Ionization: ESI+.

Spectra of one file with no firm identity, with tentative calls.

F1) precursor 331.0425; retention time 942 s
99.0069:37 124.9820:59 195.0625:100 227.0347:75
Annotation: Tentative composition C14H12NaO8+.

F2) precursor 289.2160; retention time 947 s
97.0643:44[C6H9O+] 109.0645:49[C7H9O+] 253.1955:9[C19H25+ loss of 2 H2O] 289.2166:100[C19H29O2+ (precursor)]
Annotation: [M+H]+ of C19H28O2, probably Testosterone, CC12CCC(=O)C=C1CCC1C2CCC2(C)C(O)CCC12. (p = 0.73).
Possible structures for C19H28O2 [M+H]+ (probability): Testosterone, CC12CCC(=O)C=C1CCC1C2CCC2(C)C(O)CCC12, p=0.73 | CC12CCC(=O)C=C1CCC1C3CCCC3(CO)CCC12, p=0.04 | Benorterone, CC12CCC(=O)C=C1CC1C2CCC2(C)C1CCC2(C)O, p=0.03 | none of these, p=0.20

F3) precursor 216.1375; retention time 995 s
133.0888:8 134.0959:17[C9H12N+ loss of C5H6O] 144.0807:8[C10H10N+ loss of C4H8O] 146.0953:11[C10H12N+ loss of C4H6O] 159.1033:10 160.1118:15[C11H14N+ loss of C3H4O] 176.1431:100 177.1467:13 188.1428:14[C13H18N+ loss of CO] 216.1382:14[C14H18NO+ (precursor)]
Annotation: Tentative composition C14H18NO+. (p = 0.74).
Possible structures for C14H19NO2 [M+H-H2O]+ (probability): Metolachlor morpholinone, CCc1cccc(C)c1N1C(=O)COCC1C, p=0.30 | none of these, p=0.70

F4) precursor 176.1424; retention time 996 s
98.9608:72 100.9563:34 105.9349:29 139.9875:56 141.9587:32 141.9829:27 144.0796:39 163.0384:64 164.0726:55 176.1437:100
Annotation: Tentative composition C12H18N+. A better scan would help confirm this. Much of the strong signal is not assigned to this ion.

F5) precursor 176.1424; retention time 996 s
133.0887:8 134.0960:17[C9H12N+ loss of C3H6] 144.0808:8 145.0883:5 146.0954:11[C10H12N+ loss of C2H6] 148.1119:5[C10H14N+ loss of C2H4] 158.0963:7 159.1033:10 160.1117:15[C11H14N+ loss of CH4] 176.1431:100[C12H18N+ (precursor)]
Annotation: Tentative composition C12H18N+. Possibly formed in the source. (p = 0.84)

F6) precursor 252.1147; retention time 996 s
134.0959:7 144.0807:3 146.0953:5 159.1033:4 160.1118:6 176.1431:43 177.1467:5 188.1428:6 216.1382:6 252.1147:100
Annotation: Neutral losses: HCl to 216.1382. Tentative formulas, best first: C14H19ClNO+ 0.36.

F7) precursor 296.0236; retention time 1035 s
179.0727:8 180.0808:5[C13H10N+] 214.0418:100[C13H9ClN+ loss of CH3ClO2] 215.0488:53[C13H10ClN+•] 216.0392:27 217.0457:14 217.0526:3 250.0188:7[C13H10Cl2N+ loss of CH2O2] 252.0159:4
Annotation: [M+H]+ of C14H11Cl2NO2, probably Diclofenac, O=C(O)Cc1ccccc1Nc1c(Cl)cccc1Cl. (p = 0.89).
Possible structures for C14H11Cl2NO2 [M+H]+ (probability): Diclofenac, O=C(O)Cc1ccccc1Nc1c(Cl)cccc1Cl, p=0.89 | 2-[3-amino-2-(2,6-dichlorophenyl)phenyl]acetic acid, Nc1cccc(CC(=O)O)c1-c1c(Cl)cccc1Cl, p=0.05 | none of these, p=0.06

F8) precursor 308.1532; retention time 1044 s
70.0392:37 97.0643:15[C6H9O+] 109.0647:15[C7H9O+] 125.0152:11[C7H6Cl+] 151.0304:6[C9H8Cl+] 308.1524:100[C16H23ClN3O+ (precursor)]
Annotation: [M+H]+ of C16H22ClN3O; best candidate, uncertain: Tebuconazole, CC(C)(C)C(O)(CCc1ccc(Cl)cc1)Cn1cncn1. Likely class: Benzene and substituted derivatives. (p = 0.68).
Possible structures for C16H22ClN3O [M+H]+ (probability): Tebuconazole, CC(C)(C)C(O)(CCc1ccc(Cl)cc1)Cn1cncn1, p=0.68 | none of these, p=0.32

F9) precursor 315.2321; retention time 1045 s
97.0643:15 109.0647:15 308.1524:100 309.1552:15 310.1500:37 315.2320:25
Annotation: Tentative composition C21H31O2+. Much of the strong signal is not assigned to this ion.

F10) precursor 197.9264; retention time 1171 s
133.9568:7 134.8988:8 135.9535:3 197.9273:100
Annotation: Tentative composition C5H3Cl3NO+.

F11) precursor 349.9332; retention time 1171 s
96.9503:54 124.9824:13 134.8990:8 197.9273:100 199.9244:100 201.9221:29 215.9018:9 277.8605:5 293.8705:13[C5H4Cl3NO3PS+ loss of C4H8] 295.8681:12
Annotation: Ion formula C9H12Cl3NO3PS+; adduct and structure open. Likely class: Carboxylic acids and derivatives. (p = 0.99)

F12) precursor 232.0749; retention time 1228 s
105.0328:13[C7H5O+] 151.0536:9[C12H7+ loss of C4H3NO] 176.0621:28[C14H8+•] 177.0689:30[C14H9+ loss of C2HNO] 178.0776:15[C14H10+•] 203.0729:39[C15H9N+•] 204.0801:70[C15H10N+ loss of CO] 205.0838:9 206.0973:9 232.0756:100[C16H10NO+ (precursor)]
Annotation: Tentative composition C16H10NO+. Possibly formed in the source. (p = 0.66)

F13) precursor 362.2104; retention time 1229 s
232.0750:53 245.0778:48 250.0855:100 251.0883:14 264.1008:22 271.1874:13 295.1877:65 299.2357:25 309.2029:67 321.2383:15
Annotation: [M+H]+ of C24H27NO2; best candidate, uncertain: Octocrylene, CCCCC(CC)COC(=O)C(C#N)=C(c1ccccc1)c1ccccc1. Much of the strong signal is not assigned to this ion.

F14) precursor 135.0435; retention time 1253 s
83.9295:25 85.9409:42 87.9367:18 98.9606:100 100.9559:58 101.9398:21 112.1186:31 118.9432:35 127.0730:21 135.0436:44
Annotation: Not annotated.

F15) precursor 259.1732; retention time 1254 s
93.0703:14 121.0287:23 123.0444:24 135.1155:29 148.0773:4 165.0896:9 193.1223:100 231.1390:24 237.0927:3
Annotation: Unassigned.

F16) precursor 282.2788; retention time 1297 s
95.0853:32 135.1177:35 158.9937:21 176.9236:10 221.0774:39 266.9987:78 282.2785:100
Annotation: Tentative composition C18H36NO+.
